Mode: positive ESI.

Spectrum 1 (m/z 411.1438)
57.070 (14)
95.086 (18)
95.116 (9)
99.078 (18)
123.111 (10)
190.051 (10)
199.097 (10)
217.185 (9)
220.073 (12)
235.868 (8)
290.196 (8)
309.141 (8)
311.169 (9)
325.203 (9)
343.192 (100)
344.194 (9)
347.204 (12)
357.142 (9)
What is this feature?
By mass alone: 95.086 C7H11+, 57.070 C4H9+. Eluted at 20.8 min.

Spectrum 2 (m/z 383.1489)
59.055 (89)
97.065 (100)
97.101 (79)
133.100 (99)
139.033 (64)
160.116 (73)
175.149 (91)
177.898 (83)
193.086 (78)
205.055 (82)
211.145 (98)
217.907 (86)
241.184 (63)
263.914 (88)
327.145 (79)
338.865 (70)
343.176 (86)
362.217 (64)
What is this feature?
Tentative composition C22H23O6+. Some main peaks are unassigned, so the spectrum may be mixed. Eluted at 20.8 min.

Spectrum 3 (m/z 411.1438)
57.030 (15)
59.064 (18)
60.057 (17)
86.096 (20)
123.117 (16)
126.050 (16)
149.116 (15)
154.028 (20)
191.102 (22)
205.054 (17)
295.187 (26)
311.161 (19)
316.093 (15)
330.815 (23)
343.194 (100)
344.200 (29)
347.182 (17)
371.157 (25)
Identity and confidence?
By mass alone: 149.116 C7H17O3+, 123.117 C9H15+, 86.096 C5H12N+. Commonly read as 86.096 (leucine or isoleucine immonium), though other structures fit. Eluted at 20.9 min.

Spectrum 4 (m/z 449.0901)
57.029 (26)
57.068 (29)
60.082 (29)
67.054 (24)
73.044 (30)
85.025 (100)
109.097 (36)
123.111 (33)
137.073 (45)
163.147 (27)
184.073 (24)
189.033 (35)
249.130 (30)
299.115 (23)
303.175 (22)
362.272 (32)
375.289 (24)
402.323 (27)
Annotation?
By mass alone: 67.054 C5H7+. Eluted at 20.9 min.

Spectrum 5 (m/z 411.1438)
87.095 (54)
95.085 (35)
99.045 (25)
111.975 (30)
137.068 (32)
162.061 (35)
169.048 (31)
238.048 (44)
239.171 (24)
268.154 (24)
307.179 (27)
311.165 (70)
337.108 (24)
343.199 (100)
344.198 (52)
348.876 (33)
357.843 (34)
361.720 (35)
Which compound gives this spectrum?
Tentative composition C23H23O7+. Some main peaks are unassigned, so the spectrum may be mixed. Eluted at 21.0 min.

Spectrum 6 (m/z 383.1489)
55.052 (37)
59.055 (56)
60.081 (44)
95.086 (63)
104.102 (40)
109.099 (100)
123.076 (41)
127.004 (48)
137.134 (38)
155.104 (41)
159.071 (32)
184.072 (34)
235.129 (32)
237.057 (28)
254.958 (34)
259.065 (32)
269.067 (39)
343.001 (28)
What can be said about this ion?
By mass alone: 95.086 C7H11+, 60.081 C3H10N+. Eluted at 21.0 min.

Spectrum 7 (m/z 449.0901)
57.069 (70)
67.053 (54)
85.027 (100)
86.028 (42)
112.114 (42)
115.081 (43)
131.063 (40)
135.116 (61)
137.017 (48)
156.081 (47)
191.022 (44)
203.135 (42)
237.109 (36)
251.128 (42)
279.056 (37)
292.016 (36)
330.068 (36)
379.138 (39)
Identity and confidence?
By mass alone: 156.081 C11H10N+, 135.116 C10H15+, 85.027 C4H5O2+, 67.053 C5H7+, 57.069 C4H9+. Eluted at 21.0 min.

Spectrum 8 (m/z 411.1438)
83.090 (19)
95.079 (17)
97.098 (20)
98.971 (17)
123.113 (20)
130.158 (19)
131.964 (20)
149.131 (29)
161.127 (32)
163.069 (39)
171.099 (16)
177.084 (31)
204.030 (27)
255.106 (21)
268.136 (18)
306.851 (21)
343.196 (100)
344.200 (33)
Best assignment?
By mass alone: 130.158 C8H20N+. Eluted at 21.0 min.

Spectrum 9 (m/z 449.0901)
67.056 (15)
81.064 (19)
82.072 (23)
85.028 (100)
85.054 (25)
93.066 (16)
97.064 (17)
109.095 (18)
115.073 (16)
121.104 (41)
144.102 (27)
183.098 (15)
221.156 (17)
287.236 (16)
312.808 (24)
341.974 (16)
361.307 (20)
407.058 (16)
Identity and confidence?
By mass alone: 144.102 C7H14NO2+, 85.028 C4H5O2+. Eluted at 21.1 min.

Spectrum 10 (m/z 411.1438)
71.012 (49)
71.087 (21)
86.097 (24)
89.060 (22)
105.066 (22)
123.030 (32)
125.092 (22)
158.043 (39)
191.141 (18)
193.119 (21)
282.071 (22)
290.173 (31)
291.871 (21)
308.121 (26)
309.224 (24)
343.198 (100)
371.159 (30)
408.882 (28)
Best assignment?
By mass alone: 89.060 C4H9O2+, 86.097 C5H12N+, 71.012 C3H3O2+. Commonly read as 89.060 (polyethylene glycol unit), 86.097 (leucine or isoleucine immonium), though other structures fit. Eluted at 21.1 min.

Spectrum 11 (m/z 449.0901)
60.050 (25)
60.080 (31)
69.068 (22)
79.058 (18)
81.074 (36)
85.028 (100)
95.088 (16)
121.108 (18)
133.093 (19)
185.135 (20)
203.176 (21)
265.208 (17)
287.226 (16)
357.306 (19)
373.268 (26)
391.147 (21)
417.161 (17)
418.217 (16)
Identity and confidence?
By mass alone: 85.028 C4H5O2+, 60.080 C3H10N+. Commonly read as 85.028 (the acylcarnitine marker), though other structures fit. Eluted at 21.1 min.

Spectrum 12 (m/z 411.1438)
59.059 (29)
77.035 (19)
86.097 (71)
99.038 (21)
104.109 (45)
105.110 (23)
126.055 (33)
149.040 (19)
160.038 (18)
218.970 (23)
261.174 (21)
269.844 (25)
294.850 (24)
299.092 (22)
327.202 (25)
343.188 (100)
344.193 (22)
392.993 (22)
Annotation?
By mass alone: 126.055 C6H8NO2+, 86.097 C5H12N+, 59.059 C2H7N2+. Commonly read as 86.097 (leucine or isoleucine immonium), though other structures fit. Eluted at 21.1 min.

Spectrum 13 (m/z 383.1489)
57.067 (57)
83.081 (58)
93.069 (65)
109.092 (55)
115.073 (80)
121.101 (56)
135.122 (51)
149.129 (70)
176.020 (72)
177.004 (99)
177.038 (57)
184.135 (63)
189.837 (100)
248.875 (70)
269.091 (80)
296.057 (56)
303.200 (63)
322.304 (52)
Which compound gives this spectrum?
Tentative composition C22H23O6+. Some main peaks are unassigned, so the spectrum may be mixed. Eluted at 21.2 min.

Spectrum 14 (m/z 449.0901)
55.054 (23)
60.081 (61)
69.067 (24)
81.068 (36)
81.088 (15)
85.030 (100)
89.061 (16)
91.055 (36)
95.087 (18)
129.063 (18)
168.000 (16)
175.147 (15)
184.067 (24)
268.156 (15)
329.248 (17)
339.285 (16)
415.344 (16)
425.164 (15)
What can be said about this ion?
By mass alone: 91.055 C7H7+, 60.081 C3H10N+, 55.054 C4H7+. Commonly read as 91.055 (benzyl or tropylium), though other structures fit. Eluted at 21.2 min.

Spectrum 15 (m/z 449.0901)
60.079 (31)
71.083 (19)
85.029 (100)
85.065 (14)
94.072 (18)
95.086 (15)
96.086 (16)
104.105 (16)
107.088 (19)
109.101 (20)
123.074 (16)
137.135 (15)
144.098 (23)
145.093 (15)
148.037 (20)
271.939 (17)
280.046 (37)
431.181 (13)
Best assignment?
By mass alone: 109.101 C8H13+, 95.086 C7H11+, 85.065 C5H9O+. Eluted at 21.3 min.

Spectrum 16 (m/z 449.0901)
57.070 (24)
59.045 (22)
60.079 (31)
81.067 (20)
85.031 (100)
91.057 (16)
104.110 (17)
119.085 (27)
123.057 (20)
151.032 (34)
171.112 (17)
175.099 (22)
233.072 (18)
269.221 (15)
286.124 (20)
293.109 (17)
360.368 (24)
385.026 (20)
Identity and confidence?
By mass alone: 119.085 C9H11+, 57.070 C4H9+. Eluted at 21.4 min.

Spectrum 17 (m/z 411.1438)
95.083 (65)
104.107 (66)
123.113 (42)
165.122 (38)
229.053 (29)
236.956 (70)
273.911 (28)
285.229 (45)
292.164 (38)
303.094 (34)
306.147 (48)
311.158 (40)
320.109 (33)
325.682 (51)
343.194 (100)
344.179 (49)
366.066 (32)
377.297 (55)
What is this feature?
By mass alone: 165.122 C6H17N2O3+, 104.107 C5H14NO+. Commonly read as 104.107 (choline), though other structures fit. Eluted at 21.4 min.

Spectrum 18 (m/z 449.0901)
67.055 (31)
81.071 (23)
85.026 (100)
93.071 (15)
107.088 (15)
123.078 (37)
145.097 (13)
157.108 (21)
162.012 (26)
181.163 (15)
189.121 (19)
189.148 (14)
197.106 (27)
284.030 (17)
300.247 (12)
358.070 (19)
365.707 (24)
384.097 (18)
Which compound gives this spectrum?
By mass alone: 67.055 C5H7+. Eluted at 21.4 min.

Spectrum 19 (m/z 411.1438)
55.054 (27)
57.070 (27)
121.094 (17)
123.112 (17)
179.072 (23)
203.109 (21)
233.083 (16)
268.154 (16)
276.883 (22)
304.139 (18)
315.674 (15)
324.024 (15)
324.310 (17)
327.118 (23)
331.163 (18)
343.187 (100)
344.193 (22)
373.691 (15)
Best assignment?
By mass alone: 57.070 C4H9+, 55.054 C4H7+. Eluted at 21.4 min.

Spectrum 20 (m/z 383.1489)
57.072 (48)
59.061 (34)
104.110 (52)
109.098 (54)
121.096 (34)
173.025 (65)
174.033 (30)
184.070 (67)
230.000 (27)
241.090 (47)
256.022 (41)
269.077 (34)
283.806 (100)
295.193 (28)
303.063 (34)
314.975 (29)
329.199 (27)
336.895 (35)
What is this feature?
By mass alone: 121.096 C4H13N2O2+, 59.061 C2H7N2+. Eluted at 21.5 min.

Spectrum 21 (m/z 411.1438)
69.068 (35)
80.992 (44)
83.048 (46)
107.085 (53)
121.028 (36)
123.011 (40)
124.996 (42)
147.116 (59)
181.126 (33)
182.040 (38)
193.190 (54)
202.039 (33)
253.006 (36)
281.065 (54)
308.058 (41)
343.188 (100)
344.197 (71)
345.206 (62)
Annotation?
By mass alone: 147.116 C11H15+, 107.085 C8H11+. Eluted at 21.5 min.

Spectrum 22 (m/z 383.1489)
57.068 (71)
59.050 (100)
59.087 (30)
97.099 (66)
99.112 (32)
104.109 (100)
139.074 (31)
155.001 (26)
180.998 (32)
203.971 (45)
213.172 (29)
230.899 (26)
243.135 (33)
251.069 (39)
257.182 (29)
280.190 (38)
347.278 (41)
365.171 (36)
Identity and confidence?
No annotation. Eluted at 21.5 min.

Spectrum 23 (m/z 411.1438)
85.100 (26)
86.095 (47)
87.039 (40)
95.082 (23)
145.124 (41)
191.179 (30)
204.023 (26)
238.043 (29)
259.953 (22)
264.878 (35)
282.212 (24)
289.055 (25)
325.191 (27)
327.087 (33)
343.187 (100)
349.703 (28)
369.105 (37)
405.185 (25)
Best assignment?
Losses from the precursor: C12H20O10 to 87.039. By mass alone: 86.095 C5H12N+. Commonly read as 86.095 (leucine or isoleucine immonium), though other structures fit. Eluted at 21.6 min.

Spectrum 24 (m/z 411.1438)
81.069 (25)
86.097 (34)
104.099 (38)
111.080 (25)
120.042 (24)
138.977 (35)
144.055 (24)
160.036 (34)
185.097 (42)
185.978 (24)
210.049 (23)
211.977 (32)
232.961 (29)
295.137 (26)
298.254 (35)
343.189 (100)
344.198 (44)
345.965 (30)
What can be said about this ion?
By mass alone: 144.055 C8H6N3+, 86.097 C5H12N+. Commonly read as 86.097 (leucine or isoleucine immonium), though other structures fit. Eluted at 21.6 min.

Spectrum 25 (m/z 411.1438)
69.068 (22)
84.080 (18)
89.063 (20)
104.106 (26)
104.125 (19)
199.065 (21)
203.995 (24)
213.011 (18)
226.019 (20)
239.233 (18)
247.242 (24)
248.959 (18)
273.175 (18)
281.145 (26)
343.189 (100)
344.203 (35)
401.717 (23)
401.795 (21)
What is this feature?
By mass alone: 104.106 C5H14NO+, 84.080 C5H10N+. Commonly read as 104.106 (choline), 84.080 (lysine or pipecolate immonium), though other structures fit. Eluted at 21.7 min.

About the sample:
Organism or sample type: Homo sapiens
Mass spectrometer: 6520 Quadrupole Time-of-Flight LC/MS
Study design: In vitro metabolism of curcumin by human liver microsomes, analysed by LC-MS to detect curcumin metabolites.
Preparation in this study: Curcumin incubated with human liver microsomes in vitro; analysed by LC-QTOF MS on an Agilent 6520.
Run details: setting: in vitro incubation; material: human liver microsomes; treatment: curcumin
Project: curcumin metabolite by human liver microsomes in vitro
MassIVE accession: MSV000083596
